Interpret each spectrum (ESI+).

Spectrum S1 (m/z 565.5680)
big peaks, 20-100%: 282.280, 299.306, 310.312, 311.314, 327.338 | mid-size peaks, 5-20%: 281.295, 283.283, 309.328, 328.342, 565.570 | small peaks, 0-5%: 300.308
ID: [M+H]+ of C36H72N2O2; probably N-[2-(hexadecanoylamino)ethyl]octadecanamide, CCCCCCCCCCCCCCCCCC(=O)NCCNC(=O)CCCCCCCCCCCCCCC or a near isomer. Observed at 608 s.
Peak assignments: 281.295 C18H37N2+; 282.280 C18H36NO+; 299.306 C18H39N2O+; 309.328 C20H41N2+; 310.312 C20H40NO+; 327.338 C20H43N2O+; 565.570 precursor
Ranked candidates for C36H72N2O2 [M+H]+: N-[2-(hexadecanoylamino)ethyl]octadecanamide, CCCCCCCCCCCCCCCCCC(=O)NCCNC(=O)CCCCCCCCCCCCCCC (73%); something else (27%)

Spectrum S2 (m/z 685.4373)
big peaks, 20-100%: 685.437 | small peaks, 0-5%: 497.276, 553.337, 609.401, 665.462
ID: Likely Tris(2,4-di-tert-butylphenyl)phosphate, CC(C)(C)c1ccc(OP(=O)(Oc2ccc(C(C)(C)C)cc2C(C)(C)C)Oc2ccc(C(C)(C)C)cc2C(C)(C)C)c(C(C)(C)C)c1 (C42H63O4P, [M+Na]+). Likely class: Organic phosphoric acids and derivatives. This ion alone may not settle the call. Observed at 626 s.

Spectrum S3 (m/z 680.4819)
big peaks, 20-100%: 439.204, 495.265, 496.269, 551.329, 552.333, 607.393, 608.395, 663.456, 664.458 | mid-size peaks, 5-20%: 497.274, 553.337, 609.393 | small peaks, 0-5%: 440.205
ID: Likely Tris(2,4-di-tert-butylphenyl)phosphate, CC(C)(C)c1ccc(OP(=O)(Oc2ccc(C(C)(C)C)cc2C(C)(C)C)Oc2ccc(C(C)(C)C)cc2C(C)(C)C)c(C(C)(C)C)c1 (C42H63O4P, [M+NH4]+). Likely class: Organic phosphoric acids and derivatives. Observed at 627 s.
Peak assignments: 439.204 C26H32O4P+; 495.265 C30H40O4P+; 551.329 C34H48O4P+; 607.393 C38H56O4P+ (C4H11N lost); 663.456 C42H64O4P+ (NH3 lost)
Ranked candidates for C42H63O4P [M+NH4]+: Tris(2,4-di-tert-butylphenyl)phosphate, CC(C)(C)c1ccc(OP(=O)(Oc2ccc(C(C)(C)C)cc2C(C)(C)C)Oc2ccc(C(C)(C)C)cc2C(C)(C)C)c(C(C)(C)C)c1 (80%); something else (20%)

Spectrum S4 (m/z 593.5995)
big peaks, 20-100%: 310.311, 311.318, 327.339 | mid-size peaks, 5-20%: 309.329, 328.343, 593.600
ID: [M+H]+ of C38H76N2O2; probably CCCCCCCCCCCCCCCCCC(=O)NCCNC(=O)CCCCCCCCCCCCCCCCC or a near isomer. Likely class: Fatty Acyls. Observed at 633 s.
Peak assignments: 309.329 C20H41N2+; 310.311 C20H40NO+; 327.339 C20H43N2O+; 593.600 precursor
Ranked candidates for C38H76N2O2 [M+H]+: CCCCCCCCCCCCCCCCCC(=O)NCCNC(=O)CCCCCCCCCCCCCCCCC (75%); something else (25%)

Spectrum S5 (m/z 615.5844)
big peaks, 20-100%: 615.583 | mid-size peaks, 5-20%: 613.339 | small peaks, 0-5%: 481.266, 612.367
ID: The ion is C38H76N2NaO2+. This ion alone may not settle the call. Observed at 633 s.

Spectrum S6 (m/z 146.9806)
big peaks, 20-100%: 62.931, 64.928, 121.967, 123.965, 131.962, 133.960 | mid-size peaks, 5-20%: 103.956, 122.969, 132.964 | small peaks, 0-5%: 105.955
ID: Reads as inorganic or metal-containing ion. Observed at 729 s.

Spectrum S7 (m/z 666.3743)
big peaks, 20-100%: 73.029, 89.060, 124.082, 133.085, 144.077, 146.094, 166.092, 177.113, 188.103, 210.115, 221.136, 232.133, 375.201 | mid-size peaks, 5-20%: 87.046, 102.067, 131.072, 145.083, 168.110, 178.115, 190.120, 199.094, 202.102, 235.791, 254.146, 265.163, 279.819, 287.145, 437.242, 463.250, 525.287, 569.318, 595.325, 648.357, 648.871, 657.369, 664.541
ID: Not annotated. Observed at 732 s.

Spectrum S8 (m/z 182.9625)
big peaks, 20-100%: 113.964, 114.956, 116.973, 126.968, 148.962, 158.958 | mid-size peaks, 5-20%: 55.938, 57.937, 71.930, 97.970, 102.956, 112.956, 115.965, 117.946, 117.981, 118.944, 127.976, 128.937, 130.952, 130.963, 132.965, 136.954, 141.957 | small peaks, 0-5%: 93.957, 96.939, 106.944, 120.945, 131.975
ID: Reads as inorganic or metal-containing ion. Observed at 732 s.

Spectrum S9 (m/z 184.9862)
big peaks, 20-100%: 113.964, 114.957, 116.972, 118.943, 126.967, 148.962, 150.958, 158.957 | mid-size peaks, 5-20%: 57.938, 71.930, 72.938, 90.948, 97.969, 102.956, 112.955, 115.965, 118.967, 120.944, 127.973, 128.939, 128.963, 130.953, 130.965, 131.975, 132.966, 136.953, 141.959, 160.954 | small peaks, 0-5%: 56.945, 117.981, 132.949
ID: Reads as inorganic or metal-containing ion. Observed at 733 s.

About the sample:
Mass spectrometer: impact
Study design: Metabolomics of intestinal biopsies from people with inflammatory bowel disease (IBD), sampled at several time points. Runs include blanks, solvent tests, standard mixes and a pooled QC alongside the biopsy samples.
Sample: run type: blank
Tags: IBD, Biopsy, GNPS, metabolomics
